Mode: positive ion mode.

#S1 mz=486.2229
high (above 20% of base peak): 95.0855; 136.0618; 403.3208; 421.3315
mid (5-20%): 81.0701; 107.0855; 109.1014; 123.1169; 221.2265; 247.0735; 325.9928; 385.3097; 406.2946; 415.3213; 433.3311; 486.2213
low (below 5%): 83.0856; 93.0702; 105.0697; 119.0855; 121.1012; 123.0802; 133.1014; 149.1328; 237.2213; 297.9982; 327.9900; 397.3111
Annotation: By mass alone: 136.0618 C5H6N5+, 123.1169 C9H15+, 109.1014 C8H13+, 107.0855 C8H11+, 95.0855 C7H11+, 81.0701 C6H9+. Often a marker: 136.0618 (protonated adenine); isomers are possible. Observed at 584 s.

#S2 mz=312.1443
high (above 20% of base peak): 149.0233 [C8H5O3+ (loss of C7H17NO3)]; 221.0444
mid (5-20%): 163.0389 [C9H7O3+ (loss of C6H15NO3)]
low (below 5%): 205.0859 [C12H13O3+ (loss of C3H9NO3)]
Annotation: Likely formula C15H18O6 ([M+NH4]+, ion C15H22NO6+). Class: Benzene and substituted derivatives. Confidence 0.88. Observed at 586 s.

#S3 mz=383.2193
high (above 20% of base peak): 121.0624 [C6H10NaO+]; 123.0417 [C5H8NaO2+]; 137.0574 [C6H10NaO2+]; 365.2088 [C22H30NaO3+ (loss of H2O)]; 383.2181 [C22H32NaO4+ (precursor)]
mid (5-20%): 99.0442 [C5H7O2+]; 123.0805 [C8H11O+]; 135.0781 [C7H12NaO+]; 151.0735 [C7H12NaO2+]; 164.0809; 179.0680 [C8H12NaO3+]; 195.0989 [C9H16NaO3+ (loss of C13H16O)]; 237.1094 [C11H18NaO4+ (loss of C11H14)]; 253.1044; 295.1525
low (below 5%): 88.1124; 89.1075; 97.0650 [C6H9O+]; 100.0476; 109.0650 [C7H9O+]; 109.1011 [C8H13+]; 163.0730 [C8H12NaO2+]; 165.0526 [C7H10NaO3+]; 177.0889 [C9H14NaO2+]; 181.0830 [C8H14NaO3+]; 193.0840 [C9H14NaO3+ (loss of C13H18O)]; 209.0789 [C9H14NaO4+ (loss of C13H18)]; 309.1319
Annotation: Likely formula C22H32O4 ([M+Na]+, ion C22H32NaO4+). Confidence 0.77. Observed at 587 s.

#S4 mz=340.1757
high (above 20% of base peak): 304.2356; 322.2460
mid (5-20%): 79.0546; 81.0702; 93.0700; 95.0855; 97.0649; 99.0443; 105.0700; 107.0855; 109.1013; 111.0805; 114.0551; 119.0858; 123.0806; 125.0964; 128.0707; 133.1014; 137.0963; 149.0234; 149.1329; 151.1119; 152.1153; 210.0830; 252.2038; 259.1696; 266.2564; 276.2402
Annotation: Tentative composition C17H26NO6+. This spectrum alone may not be enough to confirm it. Some main peaks are unassigned, so the spectrum may be mixed. Observed at 588 s.

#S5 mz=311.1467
high (above 20% of base peak): 99.0805 [C6H11O+]; 109.1011 [C8H13+]; 123.0417 [C5H8NaO2+ (loss of C9H16O4)]; 151.1120 [C10H15O+ (loss of C4H9NaO5)]; 181.0835 [C8H14NaO3+ (loss of C6H10O3)]; 237.1099 [C11H18NaO4+ (loss of C3H6O2)]; 265.2164; 275.2006; 293.2108; 311.1468 [C14H24NaO6+ (precursor)]
mid (5-20%): 81.0702 [C6H9+]; 85.0650 [C5H9O+]; 93.0698 [C7H9+]; 95.0855 [C7H11+]; 97.0647 [C6H9O+]; 99.0440 [C5H7O2+]; 107.0855 [C8H11+]; 111.0806 [C7H11O+]; 121.1013 [C9H13+ (loss of C5H11NaO6)]; 123.0805 [C8H11O+ (loss of C6H13NaO5)]; 125.0211 [C4H6NaO3+ (loss of C10H18O3)]; 125.0962 [C8H13O+ (loss of C6H11NaO5)]; 133.1014 [C10H13+ (loss of C4H11NaO6)]; 137.0574 [C6H10NaO2+ (loss of C8H14O4)]; 179.0678 [C8H12NaO3+ (loss of C6H12O3)]; 193.0839 [C9H14NaO3+ (loss of C5H10O3)]; 247.2051; 253.1047 [C11H18NaO5+ (loss of C3H6O)]
Annotation: Tentative composition C14H24NaO6+. Confidence 0.78. Observed at 592 s.

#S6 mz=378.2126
high (above 20% of base peak): 79.0545 [C6H7+]; 81.0701 [C6H9+]; 85.0649 [C5H9O+]; 91.0543 [C7H7+]; 93.0700 [C7H9+]; 95.0492 [C6H7O+]; 95.0856 [C7H11+]; 97.0649 [C6H9O+]; 99.0441 [C5H7O2+]; 105.0700 [C8H9+]; 107.0856 [C8H11+]; 117.0699 [C9H9+]; 119.0856 [C9H11+]; 129.0699 [C10H9+]; 131.0856 [C10H11+]; 133.1012 [C10H13+]; 135.0805 [C9H11O+]; 143.0857 [C11H11+]; 145.1013 [C11H13+]; 147.0805 [C10H11O+]; 147.1168 [C11H15+]; 155.0855 [C12H11+]; 169.1014 [C13H13+]; 171.1167 [C13H15+]; 189.1274 [C13H17O+ (loss of C4H15NO7)]
mid (5-20%): 113.0597 [C6H9O2+]; 123.0805 [C8H11O+]; 157.1011 [C12H13+]
Annotation: Tentative composition C17H32NO8+. A better scan would help confirm this. Confidence 0.80. Observed at 597 s.

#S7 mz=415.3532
high (above 20% of base peak): 115.0866 [C5H11N2O+]
mid (5-20%): 116.0706 [C5H10NO2+]; 119.0856 [C9H11+]; 123.0416; 137.0574; 379.3322 [C23H43N2O2+ (loss of 2 H2O)]; 397.3433 [C23H45N2O3+ (loss of H2O)]; 415.3541 [C23H47N2O4+ (precursor)]
low (below 5%): 81.0699; 93.0701; 95.0855; 97.0650; 97.0759; 107.0853; 109.1013; 121.1013; 133.0977; 141.0662; 193.0838; 197.0786; 207.1004; 209.0785; 361.3246
Annotation: Likely formula C23H46N2O4 ([M+H]+, ion C23H47N2O4+). Confidence 1.00. Observed at 598 s.
Ranked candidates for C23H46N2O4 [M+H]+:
  3-hydroxyoctadecanoyl ornithine, CCCCCCCCCCCCCCCC(O)CC(=O)NC(CCCN)C(=O)O, p=12%
  none of these, p=88%

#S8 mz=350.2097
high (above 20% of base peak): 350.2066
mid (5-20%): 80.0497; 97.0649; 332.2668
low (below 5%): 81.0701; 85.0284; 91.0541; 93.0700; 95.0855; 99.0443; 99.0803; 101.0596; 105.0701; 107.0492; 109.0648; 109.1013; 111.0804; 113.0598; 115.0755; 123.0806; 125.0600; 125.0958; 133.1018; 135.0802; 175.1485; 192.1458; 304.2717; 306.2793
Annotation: By mass alone: 135.0802 C9H11O+, 125.0958 C8H13O+, 125.0600 C7H9O2+, 123.0806 C8H11O+, 115.0755 C6H11O2+, 113.0598 C6H9O2+, 111.0804 C7H11O+, 109.1013 C8H13+, 109.0648 C7H9O+, 107.0492 C7H7O+, 105.0701 C8H9+, 101.0596 C5H9O2+, 99.0803 C6H11O+, 99.0443 C5H7O2+, 97.0649 C6H9O+, 95.0855 C7H11+, 93.0700 C7H9+, 91.0541 C7H7+, 85.0284 C4H5O2+, 81.0701 C6H9+, 80.0497 C5H6N+. Often a marker: 91.0541 (benzyl or tropylium); isomers are possible. Observed at 602 s.

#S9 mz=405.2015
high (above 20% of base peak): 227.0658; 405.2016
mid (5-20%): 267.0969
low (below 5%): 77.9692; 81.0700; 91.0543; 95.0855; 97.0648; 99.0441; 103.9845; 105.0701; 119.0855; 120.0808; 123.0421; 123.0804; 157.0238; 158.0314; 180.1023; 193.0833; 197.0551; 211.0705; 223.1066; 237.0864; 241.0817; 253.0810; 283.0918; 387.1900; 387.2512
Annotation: By mass alone: 120.0808 C8H10N+, 97.0648 C6H9O+. Observed at 604 s.

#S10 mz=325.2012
high (above 20% of base peak): 209.1173 [C12H17O3+ (loss of C6H12O2)]; 237.1122 [C13H17O4+ (loss of C5H12O)]; 289.2165; 307.2270
mid (5-20%): 137.0961 [C9H13O+ (loss of C9H16O4)]; 153.0547 [C8H9O3+ (loss of C10H20O2)]; 165.1274 [C11H17O+ (loss of C7H12O4)]; 191.1066 [C12H15O2+ (loss of C6H14O3)]; 209.1897 [C14H25O+ (loss of C4H4O4)]; 261.2214; 269.1383 [C14H21O5+ (loss of C4H8)]; 293.1748 [C17H25O4+ (loss of CH4O)]; 325.2031 [C18H29O5+ (precursor)]
low (below 5%): 81.0701 [C6H9+]; 93.0699; 95.0855 [C7H11+]; 107.0855; 109.1012; 111.0440 [C6H7O2+]; 115.0390; 119.0856; 121.1011; 133.1012 [C10H13+ (loss of C8H16O5)]; 147.1169; 149.0961 [C10H13O+ (loss of C8H16O4)]; 163.1117; 181.0496 [C9H9O4+ (loss of C9H20O)]; 251.1275
Annotation: Tentative composition C18H29O5+. Confidence 0.54. Observed at 606 s.

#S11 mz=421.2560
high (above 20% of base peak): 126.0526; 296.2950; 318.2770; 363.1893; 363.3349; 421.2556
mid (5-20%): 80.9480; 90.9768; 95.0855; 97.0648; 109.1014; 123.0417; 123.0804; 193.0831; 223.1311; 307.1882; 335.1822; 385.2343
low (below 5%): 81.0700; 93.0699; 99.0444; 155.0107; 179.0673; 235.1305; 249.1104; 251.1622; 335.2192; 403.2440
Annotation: Tentative composition C20H33N6O4+. This spectrum alone may not be enough to confirm it. Observed at 609 s.

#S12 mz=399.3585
high (above 20% of base peak): 296.2951 [C19H38NO+ (loss of C4H9NO2)]
mid (5-20%): 99.0440 [C5H7O2+]; 123.0417; 331.1864; 363.1918
low (below 5%): 80.9481; 95.0856; 97.0648; 111.0805; 123.0805; 137.0573; 193.0835; 197.0784; 209.0784; 211.0942; 237.1104; 251.1255; 311.1460; 381.3121
Annotation: Likely formula C23H46N2O3 ([M+H]+, ion C23H47N2O3+). Confidence 0.75. Observed at 612 s.
Ranked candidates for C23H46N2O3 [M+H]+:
  pendecamaine, CCCCCCCCCCCCCCCC(=O)NCCC[N+](C)(C)CC(=O)[O-], p=50%
  none of these, p=50%

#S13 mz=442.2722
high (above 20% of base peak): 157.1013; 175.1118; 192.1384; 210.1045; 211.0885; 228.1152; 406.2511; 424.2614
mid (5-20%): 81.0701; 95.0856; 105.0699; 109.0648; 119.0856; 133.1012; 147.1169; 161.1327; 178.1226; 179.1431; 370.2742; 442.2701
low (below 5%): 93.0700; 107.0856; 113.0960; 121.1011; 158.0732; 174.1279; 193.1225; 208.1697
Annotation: Mass differences fit H2O to 424.2614, 2 H2O to 406.2511. Candidate ion formulas, none certain: C23H41NO5P+ 0.86; C24H41ClNO4+ 0.13. Top candidate: [M+H]+ of C23H40NO5P. Under C23H41NO5P+: peaks explained: 424.2614 C23H39NO4P+, 406.2511 C23H37NO3P+, 193.1225 C12H17O2+, 192.1384 C12H18NO+, 179.1431 C12H19O+, 178.1226 C11H16NO+, 175.1118 C12H15O+, 161.1327 C12H17+, 157.1013 C12H13+, 147.1169 C11H15+, 133.1012 C10H13+, 121.1011 C9H13+, 119.0856 C9H11+, 113.0960 C7H13O+, 109.0648 C7H9O+, 107.0856 C8H11+, 105.0699 C8H9+, 95.0856 C7H11+, 81.0701 C6H9+. Observed at 613 s.

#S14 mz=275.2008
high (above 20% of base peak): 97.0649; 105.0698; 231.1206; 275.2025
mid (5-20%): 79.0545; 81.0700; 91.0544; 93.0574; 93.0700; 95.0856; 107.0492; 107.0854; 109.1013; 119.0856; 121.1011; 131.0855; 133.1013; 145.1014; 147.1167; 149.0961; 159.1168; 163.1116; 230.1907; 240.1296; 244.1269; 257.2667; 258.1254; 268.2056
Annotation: By mass alone: 163.1116 C11H15O+, 159.1168 C12H15+, 149.0961 C10H13O+, 147.1167 C11H15+, 145.1014 C11H13+, 133.1013 C10H13+, 131.0855 C10H11+, 121.1011 C9H13+, 119.0856 C9H11+, 109.1013 C8H13+, 107.0854 C8H11+, 107.0492 C7H7O+, 105.0698 C8H9+, 97.0649 C6H9O+, 95.0856 C7H11+, 93.0700 C7H9+, 91.0544 C7H7+, 81.0700 C6H9+, 79.0545 C6H7+. Often a marker: 91.0544 (benzyl or tropylium); isomers are possible. Candidate ion formulas, none certain: C18H27O2+ 0.35. Observed at 615 s.

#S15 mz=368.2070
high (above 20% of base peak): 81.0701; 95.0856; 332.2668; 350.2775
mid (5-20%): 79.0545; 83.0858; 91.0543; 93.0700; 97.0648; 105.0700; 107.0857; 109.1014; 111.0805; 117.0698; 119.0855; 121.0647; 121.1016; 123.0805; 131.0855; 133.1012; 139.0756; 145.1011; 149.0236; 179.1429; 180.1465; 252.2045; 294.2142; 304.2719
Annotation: Ion formula C19H30NO6+; adduct and structure open. A better scan would help confirm this. Observed at 617 s.

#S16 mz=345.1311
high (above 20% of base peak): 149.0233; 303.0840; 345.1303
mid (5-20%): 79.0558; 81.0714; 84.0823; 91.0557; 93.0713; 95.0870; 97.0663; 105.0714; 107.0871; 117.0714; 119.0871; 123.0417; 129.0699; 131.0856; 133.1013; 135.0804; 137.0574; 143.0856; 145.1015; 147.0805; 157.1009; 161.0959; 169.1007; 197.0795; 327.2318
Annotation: Mass differences fit C3H6 to 303.0840. By mass alone: 161.0959 C11H13O+, 157.1009 C12H13+, 145.1015 C11H13+, 143.0856 C11H11+, 135.0804 C9H11O+, 133.1013 C10H13+, 131.0856 C10H11+, 129.0699 C10H9+. Observed at 617 s.

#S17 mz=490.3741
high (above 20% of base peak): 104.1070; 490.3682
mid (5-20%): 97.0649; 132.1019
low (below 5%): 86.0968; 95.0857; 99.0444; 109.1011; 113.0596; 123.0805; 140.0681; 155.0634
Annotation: Candidate ion formulas, none certain: C26H52NO7+ 0.79. Under C26H52NO7+: peaks explained: 123.0805 C8H11O+, 97.0649 C6H9O+. Observed at 620 s.

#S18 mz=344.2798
high (above 20% of base peak): 84.0810 [C5H10N+]; 103.0390 [C4H7O3+]; 105.0336 [C7H5O+]; 106.0369; 163.0755 [C10H11O2+ (loss of C9H27NO2)]; 164.0789
mid (5-20%): 81.0701 [C6H9+]; 89.0419; 89.0598; 91.0543 [C7H7+]; 93.0701 [C7H9+]; 95.0493 [C6H7O+]; 95.0856 [C7H11+]; 105.0697 [C8H9+]; 109.1014 [C8H13+]; 119.0855 [C9H11+]; 121.1012 [C9H13+]; 123.0807 [C8H11O+]; 133.0861; 133.1010 [C10H13+]; 309.2431 [C19H33O3+ (loss of H2O + NH3)]
low (below 5%): 83.0493 [C5H7O+]; 109.0647 [C7H9O+]; 123.1168; 135.1169; 147.1169; 235.2057 [C16H27O+ (loss of C3H11NO3)]; 327.2020
Annotation: Tentative composition C19H38NO4+. A better scan would help confirm this. Confidence 0.89. Observed at 620 s.

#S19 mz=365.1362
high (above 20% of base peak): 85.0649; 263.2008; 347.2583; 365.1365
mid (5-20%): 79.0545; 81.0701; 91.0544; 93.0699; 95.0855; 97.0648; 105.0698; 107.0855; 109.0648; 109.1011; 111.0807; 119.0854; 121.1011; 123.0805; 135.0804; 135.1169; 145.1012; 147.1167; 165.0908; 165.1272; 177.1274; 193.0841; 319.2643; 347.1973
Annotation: Tentative composition C20H22NaO5+. Another ion of the same compound would help confirm this. Observed at 622 s.

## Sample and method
Species named by the depositors: Coral
Acquired on: Q Exactive
Project: Coral Organelles
